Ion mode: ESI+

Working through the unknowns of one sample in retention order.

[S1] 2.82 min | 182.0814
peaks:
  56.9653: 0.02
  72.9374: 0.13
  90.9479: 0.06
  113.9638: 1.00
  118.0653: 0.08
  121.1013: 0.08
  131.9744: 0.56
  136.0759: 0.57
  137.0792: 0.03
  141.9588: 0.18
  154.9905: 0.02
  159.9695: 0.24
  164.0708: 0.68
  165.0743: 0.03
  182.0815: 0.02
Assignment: Tentative composition C9H12NO3+. Much of the strong signal is not assigned to this ion.

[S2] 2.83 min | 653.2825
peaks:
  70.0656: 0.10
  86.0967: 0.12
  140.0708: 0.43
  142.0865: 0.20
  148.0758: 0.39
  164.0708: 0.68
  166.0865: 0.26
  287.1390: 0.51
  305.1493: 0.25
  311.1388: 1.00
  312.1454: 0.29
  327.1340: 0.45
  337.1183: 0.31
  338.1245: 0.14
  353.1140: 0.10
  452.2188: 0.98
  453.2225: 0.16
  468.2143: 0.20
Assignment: Tentative composition C33H41N4O10+.

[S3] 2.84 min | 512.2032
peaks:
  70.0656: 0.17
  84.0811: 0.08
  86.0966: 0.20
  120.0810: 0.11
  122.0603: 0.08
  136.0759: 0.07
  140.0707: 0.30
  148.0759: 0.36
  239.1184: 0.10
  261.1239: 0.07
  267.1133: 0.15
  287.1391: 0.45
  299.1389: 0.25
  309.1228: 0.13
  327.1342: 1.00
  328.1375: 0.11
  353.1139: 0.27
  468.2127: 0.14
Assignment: Fragment formulas: 327.1342 C18H19N2O4+, 287.1391 C16H19N2O3+. Tentative composition C26H30N3O8+.

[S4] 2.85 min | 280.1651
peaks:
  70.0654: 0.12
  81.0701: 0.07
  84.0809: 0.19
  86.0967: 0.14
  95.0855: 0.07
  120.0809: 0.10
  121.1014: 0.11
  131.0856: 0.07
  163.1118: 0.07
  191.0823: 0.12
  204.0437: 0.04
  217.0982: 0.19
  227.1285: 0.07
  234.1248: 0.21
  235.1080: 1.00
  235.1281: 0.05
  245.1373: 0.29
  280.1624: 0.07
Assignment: Peaks explained: 235.1080 C12H15N2O3+, 234.1248 C12H16N3O2+, 84.0809 C5H10N+. Tentative composition C14H22N3O3+.

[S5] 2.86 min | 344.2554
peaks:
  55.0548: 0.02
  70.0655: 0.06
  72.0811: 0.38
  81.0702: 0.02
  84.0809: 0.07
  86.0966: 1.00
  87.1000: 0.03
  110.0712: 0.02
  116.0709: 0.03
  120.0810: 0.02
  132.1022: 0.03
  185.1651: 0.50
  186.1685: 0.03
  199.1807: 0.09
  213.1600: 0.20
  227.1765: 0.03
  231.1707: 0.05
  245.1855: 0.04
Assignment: Tentatively Val-Leu-Ile, CCC(C)C(NC(=O)C(CC(C)C)NC(=O)C(N)C(C)C)C(=O)O or a related isomer (C17H33N3O4, [M+H]+).
Chance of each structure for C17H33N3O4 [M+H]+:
Val-Ile-Ile, CCC(C)C(NC(=O)C(NC(=O)C(N)C(C)C)C(C)CC)C(=O)O, p=0.06
Val-Ile-Leu, CCC(C)C(NC(=O)C(N)C(C)C)C(=O)NC(CC(C)C)C(=O)O, p=0.04
Val-Leu-Ile, CCC(C)C(NC(=O)C(CC(C)C)NC(=O)C(N)C(C)C)C(=O)O, p=0.03
other, p=0.87

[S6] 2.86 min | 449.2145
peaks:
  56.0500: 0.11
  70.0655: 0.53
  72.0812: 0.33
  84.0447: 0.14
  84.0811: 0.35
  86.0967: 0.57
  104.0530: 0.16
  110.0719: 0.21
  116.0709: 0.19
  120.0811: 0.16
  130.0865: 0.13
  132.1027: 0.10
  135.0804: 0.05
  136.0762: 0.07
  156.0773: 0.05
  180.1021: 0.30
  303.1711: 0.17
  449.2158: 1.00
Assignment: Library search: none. Formula candidates: C19H33N2O10+ (score 0.12, explains 92%). By mass alone: 116.0709 C5H10NO2+, 86.0967 C5H12N+, 84.0811 C5H10N+, 72.0812 C4H10N+, 70.0655 C4H8N+. Commonly read as 86.0967 (leucine or isoleucine immonium), 84.0811 (lysine or pipecolate immonium), 70.0655 (proline immonium), though other structures fit.

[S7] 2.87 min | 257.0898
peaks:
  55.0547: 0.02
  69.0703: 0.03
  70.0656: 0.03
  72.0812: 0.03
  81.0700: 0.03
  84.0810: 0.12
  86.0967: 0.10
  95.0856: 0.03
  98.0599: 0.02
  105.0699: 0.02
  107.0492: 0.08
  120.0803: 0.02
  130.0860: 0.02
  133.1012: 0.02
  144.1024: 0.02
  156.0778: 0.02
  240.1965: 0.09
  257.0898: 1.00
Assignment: C12H14N2NaO3+; most likely C12H14N2O3 as [M+Na]+. No structure assigned. Another ion of the same compound would help confirm this.

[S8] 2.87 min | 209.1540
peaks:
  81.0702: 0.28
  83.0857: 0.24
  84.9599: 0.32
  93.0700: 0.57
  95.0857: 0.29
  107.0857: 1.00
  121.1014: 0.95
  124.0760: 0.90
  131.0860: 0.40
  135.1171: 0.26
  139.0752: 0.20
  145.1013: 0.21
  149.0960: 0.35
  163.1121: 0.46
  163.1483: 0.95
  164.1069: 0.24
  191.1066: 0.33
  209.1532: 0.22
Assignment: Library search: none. No confident formula. Losses from the precursor: CH2O2 to 163.1483, C2H6O to 163.1121. By mass alone: 163.1483 C12H19+, 163.1121 C11H15O+, 121.1014 C9H13+, 107.0857 C8H11+, 93.0700 C7H9+.

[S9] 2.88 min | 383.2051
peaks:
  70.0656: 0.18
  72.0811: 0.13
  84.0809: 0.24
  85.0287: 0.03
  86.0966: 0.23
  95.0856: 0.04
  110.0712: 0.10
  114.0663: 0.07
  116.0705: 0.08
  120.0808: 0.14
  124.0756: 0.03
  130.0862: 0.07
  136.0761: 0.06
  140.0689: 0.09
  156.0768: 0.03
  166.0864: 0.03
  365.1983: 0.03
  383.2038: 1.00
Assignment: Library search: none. Formula candidates: C16H27N6O5+ (score 0.09, explains 94%). By mass alone: 120.0808 C8H10N+, 86.0966 C5H12N+, 84.0809 C5H10N+, 72.0811 C4H10N+, 70.0656 C4H8N+. Commonly read as 120.0808 (phenylalanine immonium), 86.0966 (leucine or isoleucine immonium), 84.0809 (lysine or pipecolate immonium), though other structures fit.

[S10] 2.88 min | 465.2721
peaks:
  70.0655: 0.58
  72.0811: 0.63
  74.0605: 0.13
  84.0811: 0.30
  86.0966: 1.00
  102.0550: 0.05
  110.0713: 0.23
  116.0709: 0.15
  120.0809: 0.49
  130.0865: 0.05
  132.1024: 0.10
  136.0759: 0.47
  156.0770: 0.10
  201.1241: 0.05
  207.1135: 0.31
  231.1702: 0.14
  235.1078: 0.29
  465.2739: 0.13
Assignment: Assigned ions: 86.0966 C5H12N+, 72.0811 C4H10N+, 70.0655 C4H8N+. Tentative composition C23H37N4O6+.

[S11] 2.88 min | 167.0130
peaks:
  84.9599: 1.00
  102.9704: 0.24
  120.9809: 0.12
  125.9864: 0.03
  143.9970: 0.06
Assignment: Likely inorganic or metal-containing ion.

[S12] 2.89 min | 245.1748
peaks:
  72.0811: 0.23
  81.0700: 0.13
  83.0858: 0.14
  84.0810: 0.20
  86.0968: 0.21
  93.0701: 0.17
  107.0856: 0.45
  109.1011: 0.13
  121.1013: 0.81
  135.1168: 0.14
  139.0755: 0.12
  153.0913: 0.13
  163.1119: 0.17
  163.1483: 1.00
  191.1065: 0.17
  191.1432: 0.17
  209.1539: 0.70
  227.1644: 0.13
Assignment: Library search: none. No confident formula. Losses from the precursor: H2O to 227.1644, 2 H2O to 209.1539, 3 H2O to 191.1432. By mass alone: 109.1011 C8H13+, 86.0968 C5H12N+, 84.0810 C5H10N+, 83.0858 C6H11+, 72.0811 C4H10N+. Commonly read as 86.0968 (leucine or isoleucine immonium), 84.0810 (lysine or pipecolate immonium), though other structures fit.

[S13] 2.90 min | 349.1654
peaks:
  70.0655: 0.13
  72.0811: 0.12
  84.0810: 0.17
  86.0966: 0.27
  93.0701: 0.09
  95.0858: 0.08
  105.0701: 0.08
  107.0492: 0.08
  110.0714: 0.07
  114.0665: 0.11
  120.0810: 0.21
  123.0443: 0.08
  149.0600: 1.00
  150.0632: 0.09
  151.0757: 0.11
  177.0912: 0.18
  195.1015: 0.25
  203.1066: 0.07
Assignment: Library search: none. Formula candidates: C20H21N4O2+ (score 0.29, explains 96%). By mass alone: 120.0810 C8H10N+, 86.0966 C5H12N+, 84.0810 C5H10N+, 72.0811 C4H10N+, 70.0655 C4H8N+. Commonly read as 120.0810 (phenylalanine immonium), 86.0966 (leucine or isoleucine immonium), 84.0810 (lysine or pipecolate immonium), though other structures fit.

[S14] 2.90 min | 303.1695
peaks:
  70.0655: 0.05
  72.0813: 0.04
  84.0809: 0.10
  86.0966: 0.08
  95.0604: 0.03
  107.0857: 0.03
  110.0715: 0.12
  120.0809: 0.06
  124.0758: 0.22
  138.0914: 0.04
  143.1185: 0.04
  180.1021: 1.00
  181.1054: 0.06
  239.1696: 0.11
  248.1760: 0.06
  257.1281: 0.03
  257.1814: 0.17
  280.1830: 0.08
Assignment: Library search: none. No confident formula. By mass alone: 120.0809 C8H10N+, 86.0966 C5H12N+, 84.0809 C5H10N+, 70.0655 C4H8N+.

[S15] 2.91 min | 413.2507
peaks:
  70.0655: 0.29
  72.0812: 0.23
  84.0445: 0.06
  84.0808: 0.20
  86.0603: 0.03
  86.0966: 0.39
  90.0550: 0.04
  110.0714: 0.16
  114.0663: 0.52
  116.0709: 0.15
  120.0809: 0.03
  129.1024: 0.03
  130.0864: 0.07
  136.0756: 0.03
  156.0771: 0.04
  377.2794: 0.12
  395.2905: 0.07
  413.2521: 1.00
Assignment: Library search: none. No confident formula. By mass alone: 116.0709 C5H10NO2+, 86.0966 C5H12N+, 84.0808 C5H10N+, 72.0812 C4H10N+, 70.0655 C4H8N+. Commonly read as 86.0966 (leucine or isoleucine immonium), 84.0808 (lysine or pipecolate immonium), 70.0655 (proline immonium), though other structures fit.

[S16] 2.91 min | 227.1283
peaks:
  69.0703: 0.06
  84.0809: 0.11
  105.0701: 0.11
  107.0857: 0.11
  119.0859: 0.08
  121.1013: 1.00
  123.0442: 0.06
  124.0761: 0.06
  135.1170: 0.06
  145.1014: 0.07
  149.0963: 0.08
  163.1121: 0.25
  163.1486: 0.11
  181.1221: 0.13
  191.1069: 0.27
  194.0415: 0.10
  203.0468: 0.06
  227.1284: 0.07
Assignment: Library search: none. No confident formula. Losses from the precursor: 2 H2O to 191.1069, CH2O2 to 181.1221, CH2O2 + H2O to 163.1121. By mass alone: 163.1121 C11H15O+, 121.1013 C9H13+, 107.0857 C8H11+, 105.0701 C8H9+, 84.0809 C5H10N+.

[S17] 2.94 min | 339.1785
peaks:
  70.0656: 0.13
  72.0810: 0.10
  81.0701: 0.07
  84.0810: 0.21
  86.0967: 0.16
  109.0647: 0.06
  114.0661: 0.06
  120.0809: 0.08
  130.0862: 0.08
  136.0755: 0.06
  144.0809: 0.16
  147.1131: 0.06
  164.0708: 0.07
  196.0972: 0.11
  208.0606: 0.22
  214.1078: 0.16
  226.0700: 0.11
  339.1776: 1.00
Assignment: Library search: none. Formula candidates: C14H23N6O4+ (score 0.46, explains 100%). By mass alone: 144.0809 C10H10N+, 86.0967 C5H12N+, 84.0810 C5H10N+, 72.0810 C4H10N+, 70.0656 C4H8N+. Commonly read as 86.0967 (leucine or isoleucine immonium), 84.0810 (lysine or pipecolate immonium), 70.0656 (proline immonium), though other structures fit.

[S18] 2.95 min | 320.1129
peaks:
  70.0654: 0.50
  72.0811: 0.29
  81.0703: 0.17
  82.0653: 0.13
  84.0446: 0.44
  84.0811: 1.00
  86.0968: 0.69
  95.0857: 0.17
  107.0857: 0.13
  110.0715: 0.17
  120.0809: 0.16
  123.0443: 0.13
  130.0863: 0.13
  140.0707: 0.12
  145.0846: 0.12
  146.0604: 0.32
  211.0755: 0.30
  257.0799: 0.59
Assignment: Peaks explained: 257.0799 C15H13O4+, 86.0968 C5H12N+, 84.0811 C5H10N+, 70.0654 C4H8N+. Tentative composition C16H18NO6+.

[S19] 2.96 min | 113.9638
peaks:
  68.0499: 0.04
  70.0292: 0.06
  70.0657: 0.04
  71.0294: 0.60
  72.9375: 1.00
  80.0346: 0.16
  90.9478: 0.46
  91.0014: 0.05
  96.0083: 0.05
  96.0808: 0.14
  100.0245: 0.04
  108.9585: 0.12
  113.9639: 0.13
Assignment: Probably not a sample metabolite as such: iron adduct ion, FeC2H4NO+.

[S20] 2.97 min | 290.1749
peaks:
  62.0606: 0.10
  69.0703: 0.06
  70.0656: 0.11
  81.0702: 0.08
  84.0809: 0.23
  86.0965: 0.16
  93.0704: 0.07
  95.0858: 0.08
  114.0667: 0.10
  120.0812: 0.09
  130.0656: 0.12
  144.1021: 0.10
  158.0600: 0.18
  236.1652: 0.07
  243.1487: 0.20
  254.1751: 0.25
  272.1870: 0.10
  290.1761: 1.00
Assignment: Tentative composition C17H24NO3+. This spectrum alone may not be enough to confirm it.

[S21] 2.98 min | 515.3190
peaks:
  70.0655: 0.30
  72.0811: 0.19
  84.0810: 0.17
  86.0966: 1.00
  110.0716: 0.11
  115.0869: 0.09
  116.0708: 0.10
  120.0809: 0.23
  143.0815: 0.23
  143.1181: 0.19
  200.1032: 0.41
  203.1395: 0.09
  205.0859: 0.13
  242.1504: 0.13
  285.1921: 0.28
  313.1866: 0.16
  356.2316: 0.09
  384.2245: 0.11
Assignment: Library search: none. Formula candidates: C23H43N6O7+ (score 0.08, explains 100%). By mass alone: 143.1181 C7H15N2O+, 143.0815 C6H11N2O2+, 120.0809 C8H10N+, 86.0966 C5H12N+, 70.0655 C4H8N+. Commonly read as 120.0809 (phenylalanine immonium), 86.0966 (leucine or isoleucine immonium), 70.0655 (proline immonium), though other structures fit.

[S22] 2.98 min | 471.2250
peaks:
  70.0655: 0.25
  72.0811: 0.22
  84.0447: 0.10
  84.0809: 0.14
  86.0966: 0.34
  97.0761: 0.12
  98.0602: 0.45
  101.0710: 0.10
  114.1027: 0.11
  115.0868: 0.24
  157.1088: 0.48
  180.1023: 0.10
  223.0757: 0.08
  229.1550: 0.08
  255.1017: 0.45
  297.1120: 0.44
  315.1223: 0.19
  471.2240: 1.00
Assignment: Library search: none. Formula candidates: C24H31N4O6+ (score 0.24, explains 100%); C21H35N4O6S+ (score 0.08, explains 100%). By mass alone: 115.0868 C5H11N2O+, 86.0966 C5H12N+, 84.0809 C5H10N+, 72.0811 C4H10N+, 70.0655 C4H8N+. Commonly read as 86.0966 (leucine or isoleucine immonium), 84.0809 (lysine or pipecolate immonium), 70.0655 (proline immonium), though other structures fit.

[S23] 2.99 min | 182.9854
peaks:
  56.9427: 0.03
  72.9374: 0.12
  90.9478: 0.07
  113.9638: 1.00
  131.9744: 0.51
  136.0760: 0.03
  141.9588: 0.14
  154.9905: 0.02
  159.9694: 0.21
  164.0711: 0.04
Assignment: Likely inorganic or metal-containing ion.

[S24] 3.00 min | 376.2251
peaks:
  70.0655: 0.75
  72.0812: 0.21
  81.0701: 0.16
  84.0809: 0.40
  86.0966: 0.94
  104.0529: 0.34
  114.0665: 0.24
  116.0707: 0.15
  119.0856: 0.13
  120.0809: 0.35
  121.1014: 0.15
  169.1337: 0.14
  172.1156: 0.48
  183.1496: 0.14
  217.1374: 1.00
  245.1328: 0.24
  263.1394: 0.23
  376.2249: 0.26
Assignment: Main product ions: 86.0966 C5H12N+, 84.0809 C5H10N+, 70.0655 C4H8N+. C20H30N3O4+; most likely C20H29N3O4 as [M+H]+. No structure assigned.

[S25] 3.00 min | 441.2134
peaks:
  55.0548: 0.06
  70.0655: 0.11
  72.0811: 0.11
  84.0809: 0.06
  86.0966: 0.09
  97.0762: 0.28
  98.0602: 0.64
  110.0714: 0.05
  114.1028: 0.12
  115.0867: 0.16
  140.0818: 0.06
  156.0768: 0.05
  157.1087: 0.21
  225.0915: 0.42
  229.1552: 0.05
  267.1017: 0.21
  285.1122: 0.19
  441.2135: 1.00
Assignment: C23H29N4O5+; most likely C23H28N4O5 as [M+H]+. No structure assigned.
Chance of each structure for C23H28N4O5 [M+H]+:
N=C(N)NCCCCNC(=O)C1c2cc(CCC(=O)O)ccc2OC1c1ccc(O)cc1 (in silico), p=0.13
N=C(N)NCCCCNC(=O)C1C(c2ccc(O)cc2)C(C(=O)O)C1c1ccc(O)cc1 (in silico), p=0.03
other, p=0.84
